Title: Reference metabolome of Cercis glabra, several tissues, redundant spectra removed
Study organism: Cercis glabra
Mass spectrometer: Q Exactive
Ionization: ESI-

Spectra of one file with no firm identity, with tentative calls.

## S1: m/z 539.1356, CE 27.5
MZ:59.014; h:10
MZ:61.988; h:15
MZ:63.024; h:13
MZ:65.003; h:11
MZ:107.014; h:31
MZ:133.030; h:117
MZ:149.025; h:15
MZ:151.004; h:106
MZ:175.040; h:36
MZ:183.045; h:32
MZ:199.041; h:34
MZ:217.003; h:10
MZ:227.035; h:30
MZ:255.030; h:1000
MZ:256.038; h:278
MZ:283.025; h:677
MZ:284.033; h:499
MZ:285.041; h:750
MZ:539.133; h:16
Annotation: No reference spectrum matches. Formula candidates: C31H23O9- (96% of fragment height).

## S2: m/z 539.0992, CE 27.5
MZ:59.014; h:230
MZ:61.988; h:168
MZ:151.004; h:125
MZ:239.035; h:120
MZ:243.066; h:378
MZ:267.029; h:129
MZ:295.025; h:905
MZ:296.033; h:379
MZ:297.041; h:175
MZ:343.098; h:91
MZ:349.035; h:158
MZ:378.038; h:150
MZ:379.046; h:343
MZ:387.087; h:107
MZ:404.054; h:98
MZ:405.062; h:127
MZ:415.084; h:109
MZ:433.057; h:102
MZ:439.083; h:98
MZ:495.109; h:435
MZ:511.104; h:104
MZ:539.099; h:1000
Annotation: Best ion formula, uncertain: C30H19O10-. (p = 0.82).
Peak assignments: m/z 539.099 precursor | m/z 511.104 C29H19O9- loss of CO | m/z 495.109 C29H19O8- loss of CO2 | m/z 439.083 C26H15O7- | m/z 433.057 C23H13O9- | m/z 415.084 C24H15O7- | m/z 405.062 C22H13O8- | m/z 404.054 C22H12O8-• | m/z 387.087 C23H15O6- | m/z 379.046 C20H11O8- | m/z 343.098 C22H15O4- | m/z 297.041 C16H9O6- | m/z 243.066 C14H11O4- | m/z 59.014 C2H3O2-

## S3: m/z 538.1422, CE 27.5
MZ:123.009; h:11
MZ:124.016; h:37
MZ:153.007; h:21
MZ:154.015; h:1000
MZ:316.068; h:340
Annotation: Best ion formula, uncertain: C20H28NO16-. Likely class: Benzene and substituted derivatives. (p = 0.54).
Peak assignments: m/z 316.068 C12H14NO9- | m/z 154.015 C6H4NO4-

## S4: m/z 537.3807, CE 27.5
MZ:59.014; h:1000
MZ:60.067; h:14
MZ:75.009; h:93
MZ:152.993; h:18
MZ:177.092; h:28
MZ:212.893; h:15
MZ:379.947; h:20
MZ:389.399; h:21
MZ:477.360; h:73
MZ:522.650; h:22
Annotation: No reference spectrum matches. Formula candidates: C31H53O7- (68% of fragment height); C32H49N4O3- (68% of fragment height). If C31H53O7-: fragments: 477.360 C29H49O5-, 75.009 C2H3O3-, 59.014 C2H3O2-.

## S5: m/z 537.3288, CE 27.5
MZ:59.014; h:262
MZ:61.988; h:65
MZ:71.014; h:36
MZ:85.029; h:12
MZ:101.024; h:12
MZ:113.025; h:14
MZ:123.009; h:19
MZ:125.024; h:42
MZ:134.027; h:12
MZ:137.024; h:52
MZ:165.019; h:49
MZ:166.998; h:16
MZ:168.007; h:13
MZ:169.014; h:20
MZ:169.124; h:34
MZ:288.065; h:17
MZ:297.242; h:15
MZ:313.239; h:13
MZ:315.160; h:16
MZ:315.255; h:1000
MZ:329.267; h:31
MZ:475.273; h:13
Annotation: Best ion formula, uncertain: C26H49O11-. (p = 0.87).
Peak assignments: m/z 315.255 C18H35O4- | m/z 165.019 C8H5O4- | m/z 137.024 C7H5O3- | m/z 125.024 C6H5O3- | m/z 59.014 C2H3O2-
Chance of each structure for C24H46O9 [M+CH3COO]-: CCCCCCCCC(O)C(O)CCCCCCCC(=O)OC1OC(CO)C(O)C(O)C1O (0.12) | none of these (0.88)

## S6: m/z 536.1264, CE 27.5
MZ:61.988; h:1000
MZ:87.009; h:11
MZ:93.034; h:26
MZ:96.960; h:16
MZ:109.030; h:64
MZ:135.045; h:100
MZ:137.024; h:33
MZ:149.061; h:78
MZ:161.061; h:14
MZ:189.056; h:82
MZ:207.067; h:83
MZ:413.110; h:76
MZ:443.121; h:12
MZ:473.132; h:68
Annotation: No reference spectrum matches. Formula candidates: C20H26NO16- (97% of fragment height). If C20H26NO16-: assigned ions: 413.110 C18H21O11-, 207.067 C11H11O4-, 189.056 C11H9O3-, 149.061 C9H9O2-, 135.045 C8H7O2-, 109.030 C6H5O2-.

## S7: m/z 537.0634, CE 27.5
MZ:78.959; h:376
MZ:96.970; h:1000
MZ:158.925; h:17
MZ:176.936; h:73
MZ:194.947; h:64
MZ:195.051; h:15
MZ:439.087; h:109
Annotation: Likely inorganic or metal-containing ion. (p = 0.80)

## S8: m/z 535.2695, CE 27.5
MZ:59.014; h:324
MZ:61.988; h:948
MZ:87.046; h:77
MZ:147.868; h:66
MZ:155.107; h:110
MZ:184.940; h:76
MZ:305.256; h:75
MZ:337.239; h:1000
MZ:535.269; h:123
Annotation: Best ion formula, uncertain: C27H40ClN4O5-. (p = 0.51).
Peak assignments: m/z 535.269 precursor | m/z 305.256 C14H33N4O3- | m/z 155.107 C9H15O2- | m/z 87.046 C4H7O2- | m/z 59.014 C2H3O2-

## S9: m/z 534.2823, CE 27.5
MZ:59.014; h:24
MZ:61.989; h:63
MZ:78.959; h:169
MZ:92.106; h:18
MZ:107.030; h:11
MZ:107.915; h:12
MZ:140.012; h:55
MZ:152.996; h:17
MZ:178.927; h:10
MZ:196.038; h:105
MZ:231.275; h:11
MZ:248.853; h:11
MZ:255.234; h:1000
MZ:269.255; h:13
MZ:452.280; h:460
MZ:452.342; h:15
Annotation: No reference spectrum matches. Formula candidates: C25H45NO9P- (78% of fragment height). If right, neutral C25H46NO9P, [M-H]-. If C25H45NO9P-: peaks explained: 452.280 C21H43NO7P-, 255.234 C16H31O2-, 196.038 C5H11NO5P-, 140.012 C2H7NO4P-, 78.959 O3P-.

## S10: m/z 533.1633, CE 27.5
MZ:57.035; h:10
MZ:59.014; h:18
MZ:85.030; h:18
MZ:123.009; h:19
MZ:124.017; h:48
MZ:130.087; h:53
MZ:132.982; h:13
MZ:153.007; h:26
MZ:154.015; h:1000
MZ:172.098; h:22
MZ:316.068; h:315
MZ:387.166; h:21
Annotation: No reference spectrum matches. Formula candidates: C21H29N2O14- (96% of fragment height). By mass alone: 154.015 C6H4NO4-, 130.087 C6H12NO2-.

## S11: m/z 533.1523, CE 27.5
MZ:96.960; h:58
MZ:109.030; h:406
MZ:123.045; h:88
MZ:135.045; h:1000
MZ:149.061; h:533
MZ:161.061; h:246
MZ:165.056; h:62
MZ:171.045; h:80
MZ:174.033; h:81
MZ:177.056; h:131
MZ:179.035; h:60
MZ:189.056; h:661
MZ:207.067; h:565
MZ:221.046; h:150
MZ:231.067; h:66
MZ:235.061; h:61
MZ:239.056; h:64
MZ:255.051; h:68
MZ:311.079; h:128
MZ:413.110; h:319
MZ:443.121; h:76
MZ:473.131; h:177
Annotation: Best ion formula, uncertain: C22H29O15-. (p = 0.58).
Peak assignments: m/z 473.131 C20H25O13- loss of C2H4O2 | m/z 443.121 C19H23O12- loss of C3H6O3 | m/z 413.110 C18H21O11- | m/z 255.051 C11H11O7- | m/z 239.056 C11H11O6- | m/z 235.061 C12H11O5- | m/z 231.067 C13H11O4- | m/z 221.046 C11H9O5- | m/z 207.067 C11H11O4- | m/z 189.056 C11H9O3- | m/z 179.035 C9H7O4- | m/z 177.056 C10H9O3- | m/z 171.045 C11H7O2- | m/z 165.056 C9H9O3- | m/z 161.061 C10H9O2- | m/z 149.061 C9H9O2- | m/z 135.045 C8H7O2- | m/z 123.045 C7H7O2- | m/z 109.030 C6H5O2-

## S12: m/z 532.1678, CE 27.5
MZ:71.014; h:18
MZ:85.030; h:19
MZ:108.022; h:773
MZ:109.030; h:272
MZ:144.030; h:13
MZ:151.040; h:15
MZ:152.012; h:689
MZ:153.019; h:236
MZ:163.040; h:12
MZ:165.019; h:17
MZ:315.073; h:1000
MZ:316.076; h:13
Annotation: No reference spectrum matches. Formula candidates: C22H30NO14- (98% of fragment height). If right, neutral C22H31NO14, [M-H]-. If C22H30NO14-: assigned ions: 315.073 C13H15O9-, 153.019 C7H5O4-, 109.030 C6H5O2-.

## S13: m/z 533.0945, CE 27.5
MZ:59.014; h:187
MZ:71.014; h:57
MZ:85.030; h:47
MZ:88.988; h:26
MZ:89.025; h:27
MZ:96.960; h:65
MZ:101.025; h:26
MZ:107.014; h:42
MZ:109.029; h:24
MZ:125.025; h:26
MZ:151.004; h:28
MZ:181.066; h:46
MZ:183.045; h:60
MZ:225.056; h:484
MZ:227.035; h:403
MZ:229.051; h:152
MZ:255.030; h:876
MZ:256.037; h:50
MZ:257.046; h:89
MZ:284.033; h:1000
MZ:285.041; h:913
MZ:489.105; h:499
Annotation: [M-H]- of C24H22O14; a weak lead is UNII-Y21Y84KXUM, O=C(O)CC(=O)OCC1OC(Oc2c(-c3ccc(O)cc3)oc3cc(O)cc(O)c3c2=O)C(O)C(O)C1O or something close to it. Likely class: Flavonoids. (p = 0.51).
Peak assignments: m/z 489.105 C23H21O12- loss of CO2 | m/z 285.041 C15H9O6- | m/z 284.033 C15H8O6-• | m/z 257.046 C14H9O5- | m/z 229.051 C13H9O4- | m/z 227.035 C13H7O4- | m/z 225.056 C14H9O3- | m/z 183.045 C12H7O2- | m/z 181.066 C13H9O- | m/z 85.030 C4H5O2- | m/z 71.014 C3H3O2- | m/z 59.014 C2H3O2-
Chance of each structure for C24H22O14 [M-H]-: UNII-Y21Y84KXUM, O=C(O)CC(=O)OCC1OC(Oc2c(-c3ccc(O)cc3)oc3cc(O)cc(O)c3c2=O)C(O)C(O)C1O (0.35) | O=C(O)CC(=O)OC1C(CO)OC(Oc2c(-c3ccc(O)cc3)oc3cc(O)cc(O)c3c2=O)C(O)C1O (0.08) | O=C(O)CC(=O)OC1C(O)C(CO)OC(Oc2c(-c3ccc(O)cc3)oc3cc(O)cc(O)c3c2=O)C1O (0.07) | none of these (0.50)

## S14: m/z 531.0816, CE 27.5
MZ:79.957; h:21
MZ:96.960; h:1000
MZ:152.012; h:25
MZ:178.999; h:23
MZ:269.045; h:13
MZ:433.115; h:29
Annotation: Best ion formula, uncertain: C21H23O14S-. (p = 0.64).
Peak assignments: m/z 96.960 HO4S-

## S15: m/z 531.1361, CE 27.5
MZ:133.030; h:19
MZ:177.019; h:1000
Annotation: Best ion formula, uncertain: C22H27O15-. (p = 0.88).
Peak assignments: m/z 177.019 C9H5O4-
Chance of each structure for C21H26O13 [M+HCOO]-: 5,7-dihydroxychromone-7-O-rutinoside, CC1OC(OCC2OC(Oc3cc(O)c4c(=O)ccoc4c3)C(O)C(O)C2O)C(O)C(O)C1O (0.37) | none of these (0.63)

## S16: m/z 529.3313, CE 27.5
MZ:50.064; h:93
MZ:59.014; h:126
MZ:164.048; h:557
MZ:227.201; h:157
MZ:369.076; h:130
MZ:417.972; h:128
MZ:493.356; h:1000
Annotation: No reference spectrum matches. Formula: undetermined. Mass differences fit HCl to 493.356. By mass alone: 59.014 C2H3O2-.

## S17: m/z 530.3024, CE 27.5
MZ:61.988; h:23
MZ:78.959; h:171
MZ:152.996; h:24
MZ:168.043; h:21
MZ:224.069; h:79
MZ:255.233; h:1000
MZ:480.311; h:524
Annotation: Likely the lipid LPC 16:0 (C24H50NO7P, [M+Cl]-). (p = 0.85).
Peak assignments: m/z 255.233 C16H31O2-

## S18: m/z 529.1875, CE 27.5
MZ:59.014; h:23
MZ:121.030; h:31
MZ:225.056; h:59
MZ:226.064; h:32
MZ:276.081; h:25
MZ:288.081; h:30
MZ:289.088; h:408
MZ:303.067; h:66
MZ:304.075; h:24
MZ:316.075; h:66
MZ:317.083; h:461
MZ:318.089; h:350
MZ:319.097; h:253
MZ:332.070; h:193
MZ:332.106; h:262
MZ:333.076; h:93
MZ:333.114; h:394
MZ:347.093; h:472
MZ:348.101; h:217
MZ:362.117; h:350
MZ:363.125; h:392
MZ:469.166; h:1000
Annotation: Best ion formula, uncertain: C31H29O8-. (p = 0.83).
Peak assignments: m/z 469.166 C29H25O6- loss of C2H4O2 | m/z 363.125 C22H19O5- | m/z 362.117 C22H18O5-• | m/z 348.101 C21H16O5-• | m/z 347.093 C21H15O5- | m/z 333.114 C21H17O4- | m/z 333.076 C20H13O5- | m/z 332.106 C21H16O4-• | m/z 332.070 C20H12O5-• | m/z 319.097 C20H15O4- | m/z 318.089 C20H14O4-• | m/z 317.083 C20H13O4- | m/z 303.067 C19H11O4- | m/z 289.088 C19H13O3- | m/z 225.056 C14H9O3-

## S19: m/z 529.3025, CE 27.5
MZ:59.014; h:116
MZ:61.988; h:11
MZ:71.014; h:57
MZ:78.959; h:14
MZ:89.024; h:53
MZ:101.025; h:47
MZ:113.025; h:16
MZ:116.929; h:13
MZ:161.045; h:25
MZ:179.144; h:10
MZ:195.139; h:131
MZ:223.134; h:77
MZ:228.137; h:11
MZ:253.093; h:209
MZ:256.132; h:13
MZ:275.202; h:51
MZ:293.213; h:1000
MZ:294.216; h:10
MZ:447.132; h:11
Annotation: Tentatively the lipid MGMG 18:3;O (C27H46O10, [M-H]-). (p = 0.59).
Peak assignments: m/z 293.213 C18H29O3- | m/z 275.202 C18H27O2- | m/z 253.093 C9H17O8- | m/z 223.134 C13H19O3- | m/z 195.139 C12H19O2- | m/z 101.025 C4H5O3- | m/z 89.024 C3H5O3- | m/z 71.014 C3H3O2- | m/z 59.014 C2H3O2-

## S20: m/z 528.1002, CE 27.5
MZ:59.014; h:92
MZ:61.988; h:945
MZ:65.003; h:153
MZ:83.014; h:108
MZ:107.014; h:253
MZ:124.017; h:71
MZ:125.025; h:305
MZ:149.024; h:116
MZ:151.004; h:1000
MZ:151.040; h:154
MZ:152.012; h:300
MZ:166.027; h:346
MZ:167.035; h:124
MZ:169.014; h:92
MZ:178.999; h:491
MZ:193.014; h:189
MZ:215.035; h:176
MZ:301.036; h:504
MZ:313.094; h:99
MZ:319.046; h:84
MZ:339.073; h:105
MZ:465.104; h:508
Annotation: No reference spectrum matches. Formula candidates: C21H22NO15- (100% of fragment height). If C21H22NO15-: fragments: 339.073 C15H15O9-, 319.046 C15H11O8-, 313.094 C14H17O8-, 301.036 C15H9O7-, 215.035 C12H7O4-, 193.014 C9H5O5-, 169.014 C7H5O5-, 167.035 C8H7O4-, 151.040 C8H7O3-, 149.024 C8H5O3-, 125.025 C6H5O3-, 83.014 C4H3O2-, 65.003 C4HO-, 59.014 C2H3O2-.

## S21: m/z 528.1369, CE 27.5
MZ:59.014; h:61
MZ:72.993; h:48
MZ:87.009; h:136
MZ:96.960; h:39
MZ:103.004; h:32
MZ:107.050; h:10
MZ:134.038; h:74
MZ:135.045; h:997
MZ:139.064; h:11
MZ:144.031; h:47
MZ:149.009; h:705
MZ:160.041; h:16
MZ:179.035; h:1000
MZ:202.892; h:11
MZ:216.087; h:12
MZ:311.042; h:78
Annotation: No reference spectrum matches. Formula candidates: C22H26NO14- (94% of fragment height). If right, neutral C22H27NO14, [M-H]-. If C22H26NO14-: peaks explained: 311.042 C13H11O9-, 179.035 C9H7O4-, 149.009 C4H5O6-, 144.031 C5H6NO4-, 135.045 C8H7O2-, 87.009 C3H3O3-, 72.993 C2HO3-, 59.014 C2H3O2-.

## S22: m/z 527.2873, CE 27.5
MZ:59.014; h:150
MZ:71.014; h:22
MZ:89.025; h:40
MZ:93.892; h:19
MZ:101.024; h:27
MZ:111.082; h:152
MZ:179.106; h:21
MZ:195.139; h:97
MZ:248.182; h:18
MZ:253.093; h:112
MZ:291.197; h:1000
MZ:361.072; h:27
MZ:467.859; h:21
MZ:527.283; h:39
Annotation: C27H43O10-; most likely C27H44O10 as [M-H]-. No structure assigned. Likely class: Fatty Acyls. (p = 0.85).
Peak assignments: m/z 527.283 precursor | m/z 291.197 C18H27O3- | m/z 253.093 C9H17O8- | m/z 195.139 C12H19O2- | m/z 111.082 C7H11O- | m/z 89.025 C3H5O3- | m/z 59.014 C2H3O2-
